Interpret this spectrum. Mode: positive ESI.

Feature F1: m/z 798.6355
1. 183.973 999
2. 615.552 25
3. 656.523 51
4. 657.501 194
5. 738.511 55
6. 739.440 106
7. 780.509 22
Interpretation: Ion formula probably C46H89NO7P+. This scan alone may not settle the call. Some main peaks are unassigned, so the spectrum may be mixed. Retention 22.4 min.

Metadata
Sample origin: Homo sapiens
Instrument: LTQ Velos ETD
Run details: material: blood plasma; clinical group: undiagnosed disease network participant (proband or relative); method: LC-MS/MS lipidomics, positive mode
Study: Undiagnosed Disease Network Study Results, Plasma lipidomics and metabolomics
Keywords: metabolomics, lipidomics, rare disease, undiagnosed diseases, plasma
